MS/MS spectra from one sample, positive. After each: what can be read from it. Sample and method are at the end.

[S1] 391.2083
116.0707 ... 0.459 "C5H10NO2+", 128.1071 ... 0.625 "C7H14NO+", 129.1024 ... 0.064,
129.1102 ... 0.042, 132.1020 ... 0.048 "C6H14NO2+", 147.1129 ... 0.027,
149.0235 ... 0.111 "C8H5O3+", 164.1071 ... 0.044 "C10H14NO+", 212.1282 ... 0.032,
229.1549 ... 0.267 "C11H21N2O3+", 230.1390 ... 0.253 "C11H20NO4+", 242.1025 ... 0.043 "C11H16NO5+",
248.1491 ... 0.038, 271.1654 ... 0.818 "C13H23N2O4+", 272.1692 ... 0.084,
307.1654 ... 1.000 "C16H23N2O4+", 308.1690 ... 0.124, 337.1762 ... 0.095 "C17H25N2O5+",
355.1867 ... 0.792 "C17H27N2O6+", 356.1902 ... 0.104, 373.1974 ... 0.185 "C17H29N2O7+",
391.2069 ... 0.028 "C17H31N2O8+ precursor"
ID: Best ion formula, uncertain: C17H31N2O8+. This scan alone may not settle the call. RT 93 s.

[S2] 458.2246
110.0714 ... 0.076 "C5H8N3+", 116.0708 ... 0.065 "C5H10NO2+", 128.0820 ... 0.179 "C5H10N3O+",
129.1023 ... 0.199, 136.0757 ... 0.058 "C8H10NO+", 156.0769 ... 0.067 "C6H10N3O2+",
169.1335 ... 0.058 "C9H17N2O+", 175.1192 ... 0.121 "C6H15N4O2+", 183.1493 ... 0.078 "C10H19N2O+",
197.1285 ... 0.090 "C10H17N2O2+", 224.0922 ... 0.138 "C11H14NO4+", 229.1549 ... 0.308 "C11H21N2O3+",
267.1342 ... 0.061 "C13H19N2O4+", 274.1877 ... 0.104 "C11H24N5O3+", 282.1334 ... 0.142 "C14H20NO5+",
344.1938 ... 0.165 "C14H26N5O5+", 359.1563 ... 0.065 "C14H23N4O7+", 370.2093 ... 0.104 "C16H28N5O5+",
412.2196 ... 0.182 "C18H30N5O6+", 414.2359 ... 0.089 "C18H32N5O6+", 440.2148 ... 0.202 "C19H30N5O7+",
458.2248 ... 1.000 "C19H32N5O8+ precursor"
ID: C19H32N5O8+; most likely C19H31N5O8 as [M+H]+. No structure assigned. This scan alone may not settle the call. RT 108 s.

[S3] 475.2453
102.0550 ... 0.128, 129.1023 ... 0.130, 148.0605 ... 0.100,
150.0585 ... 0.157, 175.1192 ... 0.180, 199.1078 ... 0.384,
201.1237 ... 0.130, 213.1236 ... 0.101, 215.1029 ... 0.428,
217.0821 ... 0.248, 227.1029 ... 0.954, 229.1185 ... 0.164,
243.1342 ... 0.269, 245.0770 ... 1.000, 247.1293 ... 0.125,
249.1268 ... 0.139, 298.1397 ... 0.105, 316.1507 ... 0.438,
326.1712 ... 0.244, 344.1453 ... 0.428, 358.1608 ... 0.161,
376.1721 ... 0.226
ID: Small ions: 148.0605 C5H10NO4+, 102.0550 C4H8NO2+. RT 105 s.

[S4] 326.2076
116.0708 ... 0.056 "C5H10NO2+", 126.0550 ... 0.082 "C6H8NO2+", 129.1024 ... 0.024,
181.1336 ... 0.022, 183.1494 ... 0.289 "C10H19N2O+", 184.1526 ... 0.028,
195.1129 ... 0.060 "C10H15N2O2+", 211.1443 ... 0.178 "C11H19N2O2+", 213.1235 ... 0.261 "C10H17N2O3+",
214.1269 ... 0.021, 229.1549 ... 1.000 "C11H21N2O3+", 230.1584 ... 0.071,
234.0399 ... 0.059, 261.0079 ... 0.065, 263.1395 ... 0.023,
281.1500 ... 0.179 "C14H21N2O4+", 309.0108 ... 0.034, 309.1447 ... 0.153,
326.2078 ... 0.561 "C16H28N3O4+ precursor"
ID: Tentatively Pro-Pro-Ile, CCC(C)C(NC(=O)C1CCCN1C(=O)C1CCCN1)C(=O)O or a related isomer (C16H27N3O4, [M+H]+). RT 95 s.
Candidates for C16H27N3O4 [M+H]+, with the chance of each: Pro-Ile-Pro, CCC(C)C(NC(=O)C1CCCN1)C(=O)N1CCCC1C(=O)O 0.20; Pro-Pro-Ile, CCC(C)C(NC(=O)C1CCCN1C(=O)C1CCCN1)C(=O)O 0.11; Pro-Leu-Pro, CC(C)CC(NC(=O)C1CCCN1)C(=O)N1CCCC1C(=O)O 0.08; Pro-Pro-Leu, CC(C)CC(NC(=O)C1CCCN1C(=O)C1CCCN1)C(=O)O 0.05; other 0.56

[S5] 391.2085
116.0707 ... 0.537 "C5H10NO2+", 128.1071 ... 0.779 "C7H14NO+", 129.1023 ... 0.096,
129.1100 ... 0.043, 132.1021 ... 0.036, 147.1130 ... 0.026,
149.0235 ... 0.112 "C8H5O3+", 158.0813 ... 0.025, 225.1234 ... 0.031,
229.1549 ... 0.221 "C11H21N2O3+", 230.1389 ... 0.111 "C11H20NO4+", 230.1582 ... 0.024,
243.1344 ... 0.044 "C11H19N2O4+", 248.1493 ... 0.025, 271.1655 ... 1.000 "C13H23N2O4+",
272.1693 ... 0.102, 307.1654 ... 0.328 "C16H23N2O4+", 308.1691 ... 0.051,
337.1758 ... 0.031, 355.1867 ... 0.195 "C17H27N2O6+", 356.1905 ... 0.032,
373.1977 ... 0.048 "C17H29N2O7+"
ID: Best ion formula, uncertain: C17H31N2O8+. This scan alone may not settle the call. RT 98 s.

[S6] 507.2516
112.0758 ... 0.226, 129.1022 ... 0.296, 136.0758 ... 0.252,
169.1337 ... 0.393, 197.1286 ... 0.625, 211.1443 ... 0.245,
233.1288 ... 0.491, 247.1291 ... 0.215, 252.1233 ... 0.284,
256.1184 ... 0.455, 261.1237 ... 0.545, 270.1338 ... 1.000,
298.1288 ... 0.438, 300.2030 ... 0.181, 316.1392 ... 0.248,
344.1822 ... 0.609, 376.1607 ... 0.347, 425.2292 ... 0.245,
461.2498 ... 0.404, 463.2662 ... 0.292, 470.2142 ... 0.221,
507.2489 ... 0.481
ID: Small ions: 169.1337 C9H17N2O+, 136.0758 C8H10NO+, 112.0758 C6H10NO+. RT 107 s.

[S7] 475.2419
102.0550 ... 0.155 "C4H8NO2+", 129.1024 ... 0.132, 132.1019 ... 0.157 "C6H14NO2+",
150.0587 ... 0.122, 175.1190 ... 0.159 "C6H15N4O2+", 183.1130 ... 0.114 "C9H15N2O2+",
199.1078 ... 0.293 "C9H15N2O3+", 201.1234 ... 0.983 "C9H17N2O3+", 215.1029 ... 0.445 "C9H15N2O4+",
217.0822 ... 0.317 "C8H13N2O5+", 227.1029 ... 0.810 "C10H15N2O4+", 229.1185 ... 0.450 "C10H17N2O4+",
243.1343 ... 0.273 "C11H19N2O4+", 245.0771 ... 1.000 "C9H13N2O6+", 247.1291 ... 0.919 "C10H19N2O5+",
312.1558 ... 0.149 "C14H22N3O5+", 316.1506 ... 0.437 "C13H22N3O6+", 326.1714 ... 0.199 "C15H24N3O5+",
344.1457 ... 0.454 "C14H22N3O7+", 358.1613 ... 0.297 "C15H24N3O7+", 376.1716 ... 0.260 "C15H26N3O8+",
475.2418 ... 0.141 "C20H35N4O9+ precursor"
ID: Best ion formula, uncertain: C20H35N4O9+. This scan alone may not settle the call. RT 107 s.

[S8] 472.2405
110.0715 ... 0.039 "C5H8N3+", 115.0868 ... 0.037 "C5H11N2O+", 129.1024 ... 0.106,
167.0818 ... 0.058 "C8H11N2O2+", 175.1193 ... 0.048 "C6H15N4O2+", 185.0922 ... 0.082 "C8H13N2O3+",
213.1602 ... 0.040 "C11H21N2O2+", 224.0921 ... 0.086 "C11H14NO4+", 229.1550 ... 0.265 "C11H21N2O3+",
230.1586 ... 0.048, 245.1138 ... 0.073 "C10H17N2O5+", 280.1656 ... 0.105 "C14H22N3O3+",
288.2045 ... 0.043, 298.1761 ... 0.105 "C14H24N3O4+", 312.2037 ... 0.062 "C14H26N5O3+",
341.1822 ... 0.100 "C15H25N4O5+", 358.2090 ... 0.568 "C15H28N5O5+", 359.2134 ... 0.055,
369.2504 ... 0.044 "C18H33N4O4+", 397.2456 ... 0.035 "C19H33N4O5+", 454.2302 ... 0.089 "C20H32N5O7+",
472.2408 ... 1.000 "C20H34N5O8+ precursor"
ID: C20H34N5O8+; most likely C20H33N5O8 as [M+H]+. No structure assigned. RT 110 s.

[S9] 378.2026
129.1023 ... 0.147, 136.0758 ... 0.182 "C8H10NO+", 169.1337 ... 0.051 "C9H17N2O+",
186.1124 ... 0.022, 197.1284 ... 0.033, 204.1233 ... 0.047 "C9H18NO4+",
215.1393 ... 1.000 "C10H19N2O3+", 216.1430 ... 0.075, 221.1500 ... 0.038,
233.1287 ... 0.334 "C13H17N2O2+", 234.1325 ... 0.034, 239.1758 ... 0.033,
257.1493 ... 0.024, 261.1236 ... 0.166 "C14H17N2O3+", 267.1706 ... 0.305 "C14H23N2O3+",
268.1743 ... 0.098, 279.1342 ... 0.156 "C14H19N2O4+", 281.1492 ... 0.027,
285.1813 ... 0.024, 297.0535 ... 0.100, 359.2181 ... 0.046,
378.2028 ... 0.095 "C19H28N3O5+ precursor"
ID: [M+H]+ of C19H27N3O5; probably Tyr-Pro-Val, CC(C)C(NC(=O)C1CCCN1C(=O)C(N)Cc1ccc(O)cc1)C(=O)O or a near isomer. RT 112 s.
Candidates for C19H27N3O5 [M+H]+, with the chance of each: Tyr-Pro-Val, CC(C)C(NC(=O)C1CCCN1C(=O)C(N)Cc1ccc(O)cc1)C(=O)O 0.71; other 0.29

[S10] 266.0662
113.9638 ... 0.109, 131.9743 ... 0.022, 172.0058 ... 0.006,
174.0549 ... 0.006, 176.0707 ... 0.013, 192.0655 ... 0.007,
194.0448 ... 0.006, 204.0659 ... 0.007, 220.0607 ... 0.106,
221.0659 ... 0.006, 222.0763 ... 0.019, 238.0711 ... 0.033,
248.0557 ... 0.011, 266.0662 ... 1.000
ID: Precursor loses H2O to 248.0557, CO to 238.0711, CO2 to 222.0763, CH2O2 to 220.0607. RT 82 s.

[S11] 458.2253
110.0714 ... 0.043 "C5H8N3+", 116.0707 ... 0.019 "C5H10NO2+", 128.0820 ... 0.029 "C5H10N3O+",
129.1023 ... 0.053, 130.0863 ... 0.028 "C6H12NO2+", 156.0770 ... 0.097 "C6H10N3O2+",
175.1192 ... 0.041 "C6H15N4O2+", 202.0709 ... 0.021 "C8H12NO5+", 215.1397 ... 0.023 "C10H19N2O3+",
222.1131 ... 0.022 "C12H16NO3+", 229.1552 ... 0.020 "C11H21N2O3+", 261.1235 ... 0.025 "C14H17N2O3+",
274.1876 ... 0.104 "C11H24N5O3+", 281.1132 ... 0.024 "C13H17N2O5+", 324.1192 ... 0.022 "C14H18N3O6+",
344.1931 ... 0.038 "C14H26N5O5+", 352.1873 ... 0.031 "C17H26N3O5+", 359.1566 ... 0.081 "C14H23N4O7+",
373.1766 ... 0.019, 395.1926 ... 0.044 "C18H27N4O6+", 440.2142 ... 0.020 "C19H30N5O7+",
458.2249 ... 1.000 "C19H32N5O8+ precursor"
ID: C19H32N5O8+; most likely C19H31N5O8 as [M+H]+. No structure assigned. This scan alone may not settle the call. RT 94 s.

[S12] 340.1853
106.0487 ... 0.018, 110.0714 ... 0.031 "C5H8N3+", 129.1022 ... 0.031,
132.0656 ... 0.078 "C5H10NO3+", 154.0840 ... 0.034 "C6H13NNaO2+", 156.0771 ... 0.025 "C6H10N3O2+",
180.0767 ... 0.015 "C8H10N3O2+", 181.0951 ... 0.018 "C7H14N2NaO2+", 197.0898 ... 0.016 "C7H14N2NaO3+",
208.0970 ... 0.182 "C11H14NO3+", 209.0900 ... 0.026 "C8H14N2NaO3+", 209.1285 ... 0.025 "C11H17N2O2+",
225.1236 ... 0.019 "C11H17N2O3+", 227.1005 ... 0.305 "C8H16N2NaO4+", 241.1162 ... 0.048 "C9H18N2NaO4+",
253.1185 ... 0.015 "C12H17N2O4+", 271.1291 ... 0.061 "C12H19N2O5+", 295.2019 ... 0.024,
296.1966 ... 0.027, 310.1741 ... 0.056 "C13H25N3NaO4+", 322.1764 ... 0.063,
340.1847 ... 1.000 "C14H27N3NaO5+ precursor"
ID: C14H27N3NaO5+; most likely C14H27N3O5 as [M+Na]+. No structure assigned. This scan alone may not settle the call. RT 110 s.

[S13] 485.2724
110.0714 ... 0.031, 116.0707 ... 0.052 "C5H10NO2+", 129.1023 ... 0.048,
169.1339 ... 0.022, 175.1191 ... 0.232 "C6H15N4O2+", 197.1284 ... 0.028,
212.0919 ... 0.092 "C10H14NO4+", 225.1237 ... 0.035, 229.1549 ... 0.041 "C11H21N2O3+",
284.1729 ... 0.023, 353.2304 ... 0.036, 354.2137 ... 0.051 "C16H28N5O4+",
371.2405 ... 1.000 "C16H31N6O4+", 372.2438 ... 0.121, 441.2458 ... 0.024,
485.2725 ... 0.438 "C21H37N6O7+ precursor"
ID: Best ion formula, uncertain: C21H37N6O7+. RT 113 s.

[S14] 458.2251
110.0713 ... 0.019 "C5H8N3+", 116.0706 ... 0.017 "C5H10NO2+", 129.1024 ... 0.045,
136.0758 ... 0.012 "C8H10NO+", 156.0771 ... 0.023 "C6H10N3O2+", 175.1189 ... 0.043 "C6H15N4O2+",
187.1077 ... 0.013 "C8H15N2O3+", 202.0713 ... 0.021 "C8H12NO5+", 203.1028 ... 0.070 "C8H15N2O4+",
229.1553 ... 0.021 "C11H21N2O3+", 245.1132 ... 0.023 "C10H17N2O5+", 274.1876 ... 0.141 "C11H24N5O3+",
281.1134 ... 0.041 "C13H17N2O5+", 324.1193 ... 0.026 "C14H18N3O6+", 352.1870 ... 0.048 "C17H26N3O5+",
359.1565 ... 0.096 "C14H23N4O7+", 373.1755 ... 0.018 "C18H23N5O4+•", 395.1931 ... 0.036 "C18H27N4O6+",
423.1873 ... 0.012 "C19H27N4O7+", 440.1555 ... 0.016, 440.2130 ... 0.015 "C19H30N5O7+",
458.2249 ... 1.000 "C19H32N5O8+ precursor"
ID: C19H32N5O8+; most likely C19H31N5O8 as [M+H]+. No structure assigned. This scan alone may not settle the call. RT 99 s.

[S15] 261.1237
107.0493 ... 0.086 "C7H7O+", 113.0710 ... 0.011, 128.1070 ... 0.013,
129.1024 ... 0.015, 132.1020 ... 0.051, 136.0758 ... 0.403 "C8H10NO+",
137.0791 ... 0.017, 147.0441 ... 0.033 "C9H7O2+", 154.0738 ... 0.016,
155.0816 ... 0.099 "C7H11N2O2+", 169.0859 ... 0.013, 188.1072 ... 0.016 "C12H14NO+",
197.1286 ... 0.316, 198.0763 ... 0.037, 198.1322 ... 0.018,
203.0816 ... 0.043 "C11H11N2O2+", 225.1235 ... 0.012, 233.1288 ... 0.138 "C13H17N2O2+",
243.1342 ... 0.062, 244.0817 ... 0.021, 245.0924 ... 0.089 "C13H13N2O3+",
261.1237 ... 1.000 "C14H17N2O3+ precursor"
ID: Tentatively cyclo(tyrosyl-prolyl), O=C1NC(Cc2ccc(O)cc2)C(=O)N2CCCC12 or a related isomer (C14H16N2O3, [M+H]+). RT 83 s.
Candidates for C14H16N2O3 [M+H]+, with the chance of each: cyclo(tyrosyl-prolyl), O=C1NC(Cc2ccc(O)cc2)C(=O)N2CCCC12 0.50; other 0.50

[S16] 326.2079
116.0707 ... 0.160 "C5H10NO2+", 118.0863 ... 0.129 "C5H12NO2+", 126.0550 ... 0.039,
153.1388 ... 0.058 "C9H17N2+", 181.0973 ... 0.175 "C9H13N2O2+", 181.1337 ... 0.049 "C10H17N2O+",
183.1493 ... 1.000 "C10H19N2O+", 184.1527 ... 0.060, 195.1129 ... 0.031,
209.0922 ... 0.135 "C10H13N2O3+", 209.1286 ... 0.076 "C11H17N2O2+", 211.1443 ... 0.441 "C11H19N2O2+",
212.1479 ... 0.031, 213.1235 ... 0.157 "C10H17N2O3+", 229.1549 ... 0.560 "C11H21N2O3+",
230.1586 ... 0.035, 239.1756 ... 0.051 "C13H23N2O2+", 261.0079 ... 0.025,
281.1500 ... 0.053 "C14H21N2O4+", 291.1342 ... 0.051, 309.1448 ... 0.047,
326.2077 ... 0.346 "C16H28N3O4+ precursor"
ID: Tentatively Pro-Pro-Ile, CCC(C)C(NC(=O)C1CCCN1C(=O)C1CCCN1)C(=O)O or a related isomer (C16H27N3O4, [M+H]+). Likely class: Polypeptides. RT 100 s.
Candidates for C16H27N3O4 [M+H]+, with the chance of each: Pro-Ile-Pro, CCC(C)C(NC(=O)C1CCCN1)C(=O)N1CCCC1C(=O)O 0.20; Pro-Pro-Ile, CCC(C)C(NC(=O)C1CCCN1C(=O)C1CCCN1)C(=O)O 0.11; Pro-Leu-Pro, CC(C)CC(NC(=O)C1CCCN1)C(=O)N1CCCC1C(=O)O 0.08; Pro-Pro-Leu, CC(C)CC(NC(=O)C1CCCN1C(=O)C1CCCN1)C(=O)O 0.05; other 0.56

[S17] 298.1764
100.0758 ... 0.030, 156.1385 ... 0.141 "C9H18NO+", 167.1545 ... 1.000 "C10H19N2+",
168.1577 ... 0.063, 195.1494 ... 0.879 "C11H19N2O+", 196.1528 ... 0.056,
201.1235 ... 0.340 "C9H17N2O3+", 211.1443 ... 0.047 "C11H19N2O2+", 223.1444 ... 0.741 "C12H19N2O2+",
224.1479 ... 0.069, 298.1764 ... 0.737 "C14H24N3O4+ precursor"
ID: Best ion formula, uncertain: C14H24N3O4+. RT 86 s.

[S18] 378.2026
116.0708 ... 0.054 "C5H10NO2+", 129.1023 ... 0.024, 136.0759 ... 0.058 "C8H10NO+",
158.0968 ... 0.025, 169.1337 ... 0.192 "C9H17N2O+", 182.0813 ... 0.030,
197.1286 ... 0.144 "C10H17N2O2+", 215.1392 ... 0.032, 235.1444 ... 0.046 "C13H19N2O2+",
279.1343 ... 1.000 "C14H19N2O4+", 280.1379 ... 0.101, 315.0644 ... 0.024,
344.1346 ... 0.028, 378.2026 ... 0.077 "C19H28N3O5+ precursor"
ID: Tentatively Val-Pro-Tyr, CC(C)C(N)C(=O)N1CCCC1C(=O)NC(Cc1ccc(O)cc1)C(=O)O or a related isomer (C19H27N3O5, [M+H]+). Likely class: Carboxylic acids and derivatives. RT 100 s.
Candidates for C19H27N3O5 [M+H]+, with the chance of each: Val-Pro-Tyr, CC(C)C(N)C(=O)N1CCCC1C(=O)NC(Cc1ccc(O)cc1)C(=O)O 0.65; other 0.35

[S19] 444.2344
129.1023 ... 0.290, 130.0864 ... 0.137 "C6H12NO2+", 147.1129 ... 0.230 "C6H15N2O2+",
173.1288 ... 0.102 "C8H17N2O2+", 229.1549 ... 0.108 "C11H21N2O3+", 245.1134 ... 1.000 "C10H17N2O5+",
260.1973 ... 0.190 "C12H26N3O3+", 267.1710 ... 0.089 "C14H23N2O3+", 270.1335 ... 0.080 "C13H20NO5+",
313.1761 ... 0.280 "C15H25N2O5+", 328.6964 ... 0.201, 329.1979 ... 0.071,
330.2026 ... 0.143 "C15H28N3O5+", 331.1504 ... 0.072 "C14H23N2O7+", 342.1667 ... 0.069 "C15H24N3O6+",
360.1772 ... 0.074 "C15H26N3O7+", 362.2076 ... 0.100 "C19H28N3O4+", 380.2183 ... 0.315 "C19H30N3O5+",
398.2290 ... 0.229 "C19H32N3O6+", 408.2135 ... 0.093 "C20H30N3O6+", 426.2228 ... 0.146 "C20H32N3O7+",
444.2343 ... 0.816 "C20H34N3O8+ precursor"
ID: C20H34N3O8+; most likely C20H33N3O8 as [M+H]+. No structure assigned. RT 104 s.

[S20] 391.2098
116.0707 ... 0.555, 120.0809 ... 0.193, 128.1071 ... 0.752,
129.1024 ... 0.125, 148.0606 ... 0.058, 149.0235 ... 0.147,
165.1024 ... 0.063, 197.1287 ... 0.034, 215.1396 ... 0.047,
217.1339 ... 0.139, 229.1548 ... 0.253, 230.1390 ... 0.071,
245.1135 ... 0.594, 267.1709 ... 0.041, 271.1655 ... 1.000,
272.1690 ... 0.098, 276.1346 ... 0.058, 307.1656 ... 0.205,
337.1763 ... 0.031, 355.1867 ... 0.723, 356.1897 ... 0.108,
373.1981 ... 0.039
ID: Small ions: 165.1024 C9H13N2O+, 148.0606 C5H10NO4+, 128.1071 C7H14NO+, 120.0809 C8H10N+, 116.0707 C5H10NO2+. RT 109 s.

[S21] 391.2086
116.0707 ... 0.578 "C5H10NO2+", 120.0808 ... 0.341 "C8H10N+", 128.1071 ... 0.760 "C7H14NO+",
129.1023 ... 0.138, 132.1019 ... 0.040 "C6H14NO2+", 149.0235 ... 0.130 "C8H5O3+",
165.1024 ... 0.171 "C9H13N2O+", 215.1391 ... 0.087 "C10H19N2O3+", 217.1339 ... 0.070,
229.1549 ... 0.210 "C11H21N2O3+", 230.1389 ... 0.095 "C11H20NO4+", 243.1343 ... 0.044 "C11H19N2O4+",
245.1135 ... 0.341 "C10H17N2O5+", 245.1285 ... 0.047 "C14H17N2O2+", 259.1078 ... 0.070 "C14H15N2O3+",
271.1655 ... 1.000 "C13H23N2O4+", 272.1689 ... 0.096, 276.1346 ... 0.121,
307.1655 ... 0.227 "C16H23N2O4+", 355.1866 ... 0.572 "C17H27N2O6+", 356.1899 ... 0.075,
373.1975 ... 0.040 "C17H29N2O7+"
ID: Best ion formula, uncertain: C17H31N2O8+. This scan alone may not settle the call. RT 103 s.

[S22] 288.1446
103.0391 ... 0.311 "C4H7O3+", 104.0706 ... 0.130 "C4H10NO2+", 129.1023 ... 0.466,
132.1020 ... 0.112 "C6H14NO2+", 139.0390 ... 0.091 "C7H7O3+", 143.1180 ... 0.425,
156.1022 ... 0.073 "C8H14NO2+", 157.0973 ... 0.102, 168.1020 ... 0.637 "C9H14NO2+",
171.1129 ... 0.101, 173.1285 ... 0.065, 174.1126 ... 0.155 "C8H16NO3+",
186.1126 ... 0.171 "C9H16NO3+", 188.0918 ... 0.230 "C8H14NO4+", 189.0759 ... 0.081 "C8H13O5+",
200.0554 ... 0.100 "C8H10NO5+", 202.1075 ... 0.344 "C9H16NO4+", 207.0655 ... 0.093 "C11H11O4+",
211.1078 ... 0.114, 224.0919 ... 0.106 "C11H14NO4+", 270.1337 ... 0.096 "C13H20NO5+",
288.1444 ... 1.000 "C13H22NO6+ precursor"
ID: C13H22NO6+; most likely C13H21NO6 as [M+H]+. No structure assigned. RT 104 s.

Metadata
Source: Pseudomonas sp. OK266
Instrument: Q Exactive
Extract: methanol-water (1:1)
Method: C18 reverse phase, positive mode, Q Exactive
Strain: Pseudomonas sp. OK266
Material: culture supernatant
Medium: R2A
Title: Populus trees 153 microbial isolates
